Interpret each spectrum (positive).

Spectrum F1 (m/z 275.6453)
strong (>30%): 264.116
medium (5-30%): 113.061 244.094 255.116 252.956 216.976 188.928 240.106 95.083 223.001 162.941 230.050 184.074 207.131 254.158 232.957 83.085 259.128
Formula: undetermined. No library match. Observed at 6.7 min.

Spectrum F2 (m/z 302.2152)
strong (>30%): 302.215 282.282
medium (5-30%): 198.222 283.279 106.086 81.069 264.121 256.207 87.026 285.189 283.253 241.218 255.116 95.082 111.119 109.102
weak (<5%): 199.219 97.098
Tentative composition C16H32NO2S+. A better scan would help confirm this. Observed at 6.7 min.

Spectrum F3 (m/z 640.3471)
strong (>30%): 640.343 [C29H55NO12P+ (precursor)] 337.275 [C21H37O3+] 188.092 [C8H14NO4+] 556.300 622.339 [C29H53NO11P+]
medium (5-30%): 637.332 604.330 [C29H51NO10P+] 623.338 220.040 140.073 170.084 338.269 [C20H36NO3+] 557.303 538.281 [C24H45NO10P+] 189.096 407.219 [C19H36O7P+] 255.118 [C20H15+] 95.878
Tentative composition C29H55NO12P+. Observed at 6.7 min.
Candidates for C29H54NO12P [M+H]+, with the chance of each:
- Hexosyl LPE 18:2, CCCCCC=CCC=CCCCCCCCC(=O)OC(CO)COP(=O)(O)OCCNC1OC(CO)C(O)C(O)C1O: 0.23
- CCCCCC=CCC=CCCCCCCCC(=O)OC(CO)COP(=O)(O)OCCNCC1(O)OCC(O)C(O)C1O: 0.16
- CCCCCC=CCC=CCCCCCCCC(=O)OCC(O)COP(=O)(O)OCCNCC1(O)OCC(O)C(O)C1O: 0.14
- other: 0.47

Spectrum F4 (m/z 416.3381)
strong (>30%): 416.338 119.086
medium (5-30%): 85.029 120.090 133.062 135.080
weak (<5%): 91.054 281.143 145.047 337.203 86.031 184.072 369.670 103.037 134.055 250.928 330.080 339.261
By mass alone: 119.086 C9H11+, 91.054 C7H7+, 85.029 C4H5O2+. Formula candidates: C23H46NO5+ 0.31. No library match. Observed at 6.7 min.

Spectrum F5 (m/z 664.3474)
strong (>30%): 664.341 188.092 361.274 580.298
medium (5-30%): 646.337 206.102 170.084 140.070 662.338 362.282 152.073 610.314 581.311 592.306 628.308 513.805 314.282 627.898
Mass differences fit H2O to 646.337, 3 H2O to 610.314. Formula: undetermined. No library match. Observed at 6.7 min.

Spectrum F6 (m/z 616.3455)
strong (>30%): 313.274 [C19H37O3+] 616.343
medium (5-30%): 304.079 [C8H19NO9P+] 314.280 361.273 598.339 [C27H53NO11P+] 188.092 [C8H14NO4+] 220.033 580.328 [C27H51NO10P+] 603.289 532.306 [C26H47NO8P+] 95.088 133.104 257.249 [C16H33O2+] 269.228 [C20H29+]
weak (<5%): 165.164 [C12H21+] 287.135 [C10H23O9+] 305.085
Likely formula C27H54NO12P ([M+H]+, ion C27H55NO12P+). A better scan would help confirm this. Observed at 6.8 min.
Candidates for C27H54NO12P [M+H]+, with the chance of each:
- CCCCCCCCCCCCCCCC(=O)OCC(O)COP(=O)(O)OCCNCC1(O)OCC(O)C(O)C1O: 0.18
- CCCCCCCCCCCCCCCC(=O)OC(CO)COP(=O)(O)OCCNCC1(O)OCC(O)C(O)C1O: 0.08
- other: 0.74

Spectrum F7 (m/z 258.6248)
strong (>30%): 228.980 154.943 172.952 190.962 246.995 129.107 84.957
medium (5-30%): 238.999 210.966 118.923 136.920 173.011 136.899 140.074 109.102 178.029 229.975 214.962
Reads as inorganic or metal-containing ion. A better scan would help confirm this. Observed at 6.9 min.

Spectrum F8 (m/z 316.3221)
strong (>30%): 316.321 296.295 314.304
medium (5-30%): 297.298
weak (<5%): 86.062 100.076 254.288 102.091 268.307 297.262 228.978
Tentative composition C19H42NO2+. A better scan would help confirm this. Observed at 6.9 min.

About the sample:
Organism: Mus musculus
MS platform: Bruker impact HD (Q-TOF)
Preparation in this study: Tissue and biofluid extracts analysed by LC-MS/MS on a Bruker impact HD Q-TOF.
Sample metadata: treatment: poly(I:C) (maternal immune stimulation); material: fetal intestine; time: embryonic day 17.5
Study: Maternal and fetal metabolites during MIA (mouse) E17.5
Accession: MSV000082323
